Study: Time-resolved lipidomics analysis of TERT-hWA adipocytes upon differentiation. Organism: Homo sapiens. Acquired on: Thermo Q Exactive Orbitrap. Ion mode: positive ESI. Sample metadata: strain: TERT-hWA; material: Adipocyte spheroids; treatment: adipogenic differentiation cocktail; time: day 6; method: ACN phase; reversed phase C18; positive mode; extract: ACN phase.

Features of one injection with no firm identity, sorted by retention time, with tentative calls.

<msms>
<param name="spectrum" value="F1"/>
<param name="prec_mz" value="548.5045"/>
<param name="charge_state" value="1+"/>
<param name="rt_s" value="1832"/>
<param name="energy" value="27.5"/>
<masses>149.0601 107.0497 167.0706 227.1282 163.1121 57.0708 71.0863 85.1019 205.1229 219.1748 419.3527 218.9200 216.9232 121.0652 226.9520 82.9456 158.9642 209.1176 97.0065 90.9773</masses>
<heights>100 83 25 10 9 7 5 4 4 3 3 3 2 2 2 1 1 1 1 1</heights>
<annotation>"C9H9O2+" "C7H7O+" "C9H11O3+" "" "C11H15O+" "C4H9+" "C5H11+" "" "" "" "" "" "" "" "" "" "" "" "" ""</annotation>
</msms>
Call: Likely Irganox 1076, CCCCCCCCCCCCCCCCCCOC(=O)CCc1cc(C(C)(C)C)c(O)c(C(C)(C)C)c1 or a close isomer (C35H62O3, [M+NH4]+). Class: Fatty Acyls. (p = 0.83).
Ranked candidates for C35H62O3 [M+NH4]+: Irganox 1076, CCCCCCCCCCCCCCCCCCOC(=O)CCc1cc(C(C)(C)C)c(O)c(C(C)(C)C)c1 (83%); something else (17%)

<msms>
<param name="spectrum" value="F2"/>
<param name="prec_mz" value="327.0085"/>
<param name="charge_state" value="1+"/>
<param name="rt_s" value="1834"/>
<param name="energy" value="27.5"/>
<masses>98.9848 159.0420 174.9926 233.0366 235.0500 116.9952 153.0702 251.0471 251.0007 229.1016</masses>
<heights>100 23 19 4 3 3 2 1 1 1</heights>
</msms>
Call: Tentative composition C9H19Cl3O4P+.

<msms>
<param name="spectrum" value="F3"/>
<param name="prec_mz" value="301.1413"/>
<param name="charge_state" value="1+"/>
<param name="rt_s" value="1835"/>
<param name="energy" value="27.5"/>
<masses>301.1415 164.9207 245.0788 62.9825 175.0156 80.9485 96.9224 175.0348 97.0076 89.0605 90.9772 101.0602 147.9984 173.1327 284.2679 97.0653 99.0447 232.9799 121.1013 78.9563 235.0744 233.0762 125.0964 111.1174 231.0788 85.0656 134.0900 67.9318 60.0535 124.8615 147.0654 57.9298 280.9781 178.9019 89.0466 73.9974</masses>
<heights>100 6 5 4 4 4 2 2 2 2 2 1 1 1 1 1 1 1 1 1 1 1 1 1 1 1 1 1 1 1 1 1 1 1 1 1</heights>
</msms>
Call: Tentative composition C16H22NaO4+.

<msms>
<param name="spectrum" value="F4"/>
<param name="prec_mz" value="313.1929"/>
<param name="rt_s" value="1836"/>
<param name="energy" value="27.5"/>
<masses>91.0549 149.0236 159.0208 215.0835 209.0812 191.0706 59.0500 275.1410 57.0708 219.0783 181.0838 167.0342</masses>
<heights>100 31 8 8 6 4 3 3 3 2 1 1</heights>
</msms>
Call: Small ions: 91.0549 C7H7+. Ranked ion formulas (unconfirmed): C17H30O3P+ (61% of fragment height). The spectrum may be mixed.

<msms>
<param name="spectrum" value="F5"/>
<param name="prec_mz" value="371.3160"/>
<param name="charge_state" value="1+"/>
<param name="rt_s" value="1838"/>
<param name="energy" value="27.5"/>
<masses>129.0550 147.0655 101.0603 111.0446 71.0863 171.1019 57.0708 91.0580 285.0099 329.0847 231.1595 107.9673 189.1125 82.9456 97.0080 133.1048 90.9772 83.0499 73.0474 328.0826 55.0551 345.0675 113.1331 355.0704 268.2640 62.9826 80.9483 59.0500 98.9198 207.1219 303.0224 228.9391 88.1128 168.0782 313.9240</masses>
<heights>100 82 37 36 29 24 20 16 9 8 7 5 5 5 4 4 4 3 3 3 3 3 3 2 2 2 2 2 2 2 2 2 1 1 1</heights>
<annotation>"C6H9O3+" "C6H11O4+" "C5H9O2+" "C6H7O2+" "C5H11+" "C9H15O3+" "C4H9+ from *CCCC" "" "" "" "C12H23O4+" "" "C9H17O4+" "" "" "" "" "" "" "" "" "" "" "" "" "" "" "" "" "" "" "" "" "" ""</annotation>
</msms>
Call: [M+H]+ of C22H42O4, probably Di(2-ethylhexyl) adipate, CCCCC(CC)COC(=O)CCCCC(=O)OCC(CC)CCCC. Class: Fatty Acyls. (p = 0.86).
Ranked candidates for C22H42O4 [M+H]+: Di(2-ethylhexyl) adipate, CCCCC(CC)COC(=O)CCCCC(=O)OCC(CC)CCCC (86%); something else (14%)

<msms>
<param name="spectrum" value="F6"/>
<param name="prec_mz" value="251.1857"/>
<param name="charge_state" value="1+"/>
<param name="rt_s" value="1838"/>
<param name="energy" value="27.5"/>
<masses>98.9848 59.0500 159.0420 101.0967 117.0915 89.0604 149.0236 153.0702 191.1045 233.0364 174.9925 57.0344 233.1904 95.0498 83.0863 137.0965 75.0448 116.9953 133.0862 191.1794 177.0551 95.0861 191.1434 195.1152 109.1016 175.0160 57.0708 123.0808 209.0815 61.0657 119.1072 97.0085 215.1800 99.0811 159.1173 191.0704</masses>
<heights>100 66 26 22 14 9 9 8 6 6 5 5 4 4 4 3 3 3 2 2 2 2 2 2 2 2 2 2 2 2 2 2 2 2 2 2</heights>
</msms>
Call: Ion C12H27O5+, likely [M+H]+ of C12H26O5; structure open. The spectrum may be mixed.

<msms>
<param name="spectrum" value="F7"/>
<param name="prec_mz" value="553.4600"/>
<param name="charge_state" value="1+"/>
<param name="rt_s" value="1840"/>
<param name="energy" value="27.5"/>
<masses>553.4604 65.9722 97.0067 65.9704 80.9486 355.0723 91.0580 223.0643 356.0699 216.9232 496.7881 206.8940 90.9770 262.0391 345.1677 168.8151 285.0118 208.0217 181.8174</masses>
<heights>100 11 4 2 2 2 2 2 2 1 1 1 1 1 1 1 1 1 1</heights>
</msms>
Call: Composition C35H62NaO3+; not identified further. Another ion of the same compound would help confirm this.

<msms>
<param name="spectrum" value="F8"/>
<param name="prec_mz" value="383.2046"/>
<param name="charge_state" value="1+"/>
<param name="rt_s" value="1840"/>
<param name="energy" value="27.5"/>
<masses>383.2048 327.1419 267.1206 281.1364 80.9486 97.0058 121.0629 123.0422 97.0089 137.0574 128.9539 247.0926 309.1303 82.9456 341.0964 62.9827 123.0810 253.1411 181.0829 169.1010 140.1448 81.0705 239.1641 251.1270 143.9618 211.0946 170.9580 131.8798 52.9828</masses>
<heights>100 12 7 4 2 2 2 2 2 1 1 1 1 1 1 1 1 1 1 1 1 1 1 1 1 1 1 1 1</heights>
<annotation>"precursor" "C14H24NaO7+" "C12H20NaO5+" "C13H22NaO5+" "" "" "C6H10NaO+" "C5H8NaO2+" "" "C6H10NaO2+" "" "" "" "" "" "" "C8H11O+" "C12H22NaO4+" "" "C13H13+" "" "C6H9+" "C14H23O3+" "C12H20NaO4+" "" "C9H16NaO4+" "" "" ""</annotation>
</msms>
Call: [M+Na]+ of C18H32O7, probably Tributyl citrate, CCCCOC(=O)CC(O)(CC(=O)OCCCC)C(=O)OCCCC. Class: Carboxylic acids and derivatives. (p = 0.83).
Ranked candidates for C18H32O7 [M+Na]+: Tributyl citrate, CCCCOC(=O)CC(O)(CC(=O)OCCCC)C(=O)OCCCC (83%); tris(2-methylpropyl) 2-hydroxypropane-1,2,3-tricarboxylate, CC(C)COC(=O)CC(O)(CC(=O)OCC(C)C)C(=O)OCC(C)C (5%); something else (12%)
